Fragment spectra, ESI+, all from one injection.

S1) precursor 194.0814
178.086 = 1000; 137.060 = 348 "C8H9O2+"; 150.091 = 258 "C9H12NO+"; 101.060 = 201 "C5H9O2+"; 81.070 = 151 "C6H9+"; 112.076 = 151 "C6H10NO+";
122.097 = 150 "C8H12N+"; 109.065 = 138 "C7H9O+"; 140.034 = 127 "C6H6NO3+"; 154.967 = 111
Result: Ion formula probably C10H12NO3+. Eluted at 0.3 min.

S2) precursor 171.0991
139.073 = 1000; 171.099 = 378 "precursor"; 152.071 = 113; 127.073 = 105; 128.023 = 69; 89.071 = 52 "C3H9N2O+";
148.977 = 40; 130.050 = 40; 72.044 = 29; 140.078 = 27
Result: Likely 2-N-(methoxymethyl)-1,3,5-triazine-2,4,6-triamine, COCNc1nc(N)nc(N)n1 (C5H10N6O, [M+H]+). Class: Triazines. Eluted at 0.3 min.
Ranked candidates for C5H10N6O [M+H]+: 2-N-(methoxymethyl)-1,3,5-triazine-2,4,6-triamine, COCNc1nc(N)nc(N)n1 0.72; not listed 0.28

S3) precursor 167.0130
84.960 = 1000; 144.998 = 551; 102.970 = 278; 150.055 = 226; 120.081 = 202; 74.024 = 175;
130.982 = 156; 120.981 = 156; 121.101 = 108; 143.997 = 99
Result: Reads as inorganic or metal-containing ion. This scan alone may not settle the call. Eluted at 0.3 min.

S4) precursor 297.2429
136.076 = 1000; 279.232 = 881 "C18H31O2+"; 81.070 = 778 "C6H9+"; 95.086 = 696 "C7H11+"; 99.081 = 536 "C6H11O+"; 71.086 = 511 "C5H11+";
109.101 = 430 "C8H13+"; 67.054 = 357 "C5H7+"; 69.070 = 321 "C5H9+"; 97.101 = 296 "C7H13+"
Result: Ion formula C18H33O3+; adduct and structure open. Eluted at 0.3 min.

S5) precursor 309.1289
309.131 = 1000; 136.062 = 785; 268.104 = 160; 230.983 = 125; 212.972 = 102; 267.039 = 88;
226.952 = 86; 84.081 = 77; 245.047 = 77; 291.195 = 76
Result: Ion formula probably C11H21N2O8+. This scan alone may not settle the call. Eluted at 0.3 min.

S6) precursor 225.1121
184.097 = 1000; 101.060 = 630 "C5H9O2+"; 135.044 = 550 "C8H7O2+"; 125.071 = 476; 148.076 = 335; 83.049 = 283 "C5H7O+";
55.055 = 266 "C4H7+"; 203.912 = 228; 93.070 = 213 "C7H9+"; 207.113 = 188
Result: Ion formula C12H17O4+; adduct and structure open. Eluted at 0.4 min.
Ranked candidates for C12H16O4 [M+H]+: [5-(hydroxymethyl)-2-phenyl-1,3-dioxan-5-yl]methanol, OCC1(CO)COC(c2ccccc2)OC1 0.07; C=C(C)C(=O)OC1CCC2(C)CC1OC2=O 0.05; C=C(C)C(=O)OC1CCC2CC1(C)OC2=O 0.05; (3-oxo-2-oxabicyclo[3.3.1]nonan-8-yl) 2-methylprop-2-enoate, C=C(C)C(=O)OC1CCC2CC(=O)OC1C2 0.03; not listed 0.80

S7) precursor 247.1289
86.096 = 1000 "C5H12N+"; 72.081 = 598 "C4H10N+"; 148.060 = 214 "C5H10NO4+"; 247.129 = 140 "precursor"; 133.061 = 89 "C4H9N2O3+"; 102.091 = 46 "C5H12NO+";
130.050 = 45 "C5H8NO3+"; 113.035 = 38; 229.119 = 35; 224.964 = 34
Result: Likely Val-Glu, CC(C)C(N)C(=O)NC(CCC(=O)O)C(=O)O or a close isomer (C10H18N2O5, [M+H]+). Class: Carboxylic acids and derivatives. Eluted at 0.4 min.
Ranked candidates for C10H18N2O5 [M+H]+: Val-Glu, CC(C)C(N)C(=O)NC(CCC(=O)O)C(=O)O 0.71; not listed 0.29

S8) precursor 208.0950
144.066 = 1000 "C6H10NO3+"; 135.044 = 293 "C8H7O2+"; 98.060 = 279 "C5H8NO+"; 124.073 = 264 "C5H11NNaO+"; 208.095 = 233 "precursor"; 148.076 = 196 "C9H10NO+";
84.960 = 190; 149.023 = 177; 120.081 = 148 "C8H10N+"; 101.060 = 146 "C5H9O2+"
Result: Ion formula probably C9H15NNaO3+. Another ion of the same compound would help confirm this. Eluted at 0.4 min.

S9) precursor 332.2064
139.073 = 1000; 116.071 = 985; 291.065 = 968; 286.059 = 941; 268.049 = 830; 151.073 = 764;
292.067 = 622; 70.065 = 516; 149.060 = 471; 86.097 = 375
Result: Ion formula probably C16H30NO6+. This scan alone may not settle the call. Eluted at 0.4 min.

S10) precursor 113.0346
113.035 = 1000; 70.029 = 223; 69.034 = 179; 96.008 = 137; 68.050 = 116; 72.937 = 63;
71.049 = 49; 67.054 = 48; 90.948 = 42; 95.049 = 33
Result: Likely Uracil, O=c1cc[nH]c(=O)[nH]1 (C4H4N2O2, [M+H]+). Eluted at 0.4 min.

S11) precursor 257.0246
257.024 = 1000 "precursor"; 178.042 = 652 "C10H9ClN+"; 130.065 = 466 "C9H8N+"; 143.073 = 235 "C10H9N+•"; 145.076 = 133 "C9H9N2+"; 221.048 = 111 "C11H10ClN2O+";
148.076 = 81 "C9H10NO+"; 124.039 = 51; 146.084 = 35; 179.046 = 33
Result: Ion formula probably C11H11Cl2N2O+. Eluted at 0.4 min.

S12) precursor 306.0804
174.039 = 1000 "C5H5N5NaO+"; 306.081 = 852 "precursor"; 113.060 = 174 "C6H9O2+"; 114.063 = 113; 287.165 = 106; 165.066 = 95 "C8H9N2O2+";
276.995 = 94; 84.044 = 81 "C4H6NO+"; 250.018 = 79 "C6H5N5NaO5+"; 274.999 = 77
Result: Tentatively Guanosine, Nc1nc2c(ncn2C2OC(CO)C(O)C2O)c(=O)[nH]1 or a related isomer (C10H13N5O5, [M+Na]+). Eluted at 0.4 min.
Ranked candidates for C10H13N5O5 [M+Na]+: Guanosine, Nc1nc2c(ncn2C2OC(CO)C(O)C2O)c(=O)[nH]1 0.35; not listed 0.65

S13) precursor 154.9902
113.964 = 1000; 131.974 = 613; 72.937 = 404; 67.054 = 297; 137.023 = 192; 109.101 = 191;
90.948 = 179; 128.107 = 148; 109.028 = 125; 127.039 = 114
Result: Likely iron adduct ion: FeC4H7N2O+. Eluted at 0.4 min.

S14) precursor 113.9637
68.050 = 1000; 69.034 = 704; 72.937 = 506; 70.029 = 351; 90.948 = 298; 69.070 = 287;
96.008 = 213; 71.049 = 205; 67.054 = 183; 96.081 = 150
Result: Unknown. Eluted at 0.4 min.

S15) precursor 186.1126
57.070 = 1000 "C4H9+"; 102.091 = 936 "C5H12NO+"; 102.055 = 906 "C4H8NO2+"; 85.028 = 513 "C4H5O2+"; 146.961 = 195; 128.951 = 180;
81.070 = 165 "C6H9+"; 121.101 = 143; 85.065 = 117 "C5H9O+"; 67.054 = 94 "C5H7+"
Result: Ion C9H16NO3+, likely [M+H]+ of C9H15NO3; structure open. Eluted at 0.4 min.
Ranked candidates for C9H15NO3 [M+H]+: CC(=O)CC(=O)NC(=O)CC(C)C (in silico) 0.07; 2-methyl-N-(3-oxobutanoyl)butanamide, CCC(C)C(=O)NC(=O)CC(C)=O 0.06; N-(3-oxobutanoyl)pentanamide, CCCCC(=O)NC(=O)CC(C)=O 0.04; not listed 0.83

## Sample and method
Organism or sample type: Alternaria
MS platform: Q Exactive
Method: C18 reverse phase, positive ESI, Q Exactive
Time: 3 weeks
Material: fungal culture extract
Extract: ethyl acetate
Study: Chemical and Genetic Fungal Diversity
Tags: LCMS, ALTERNARIA
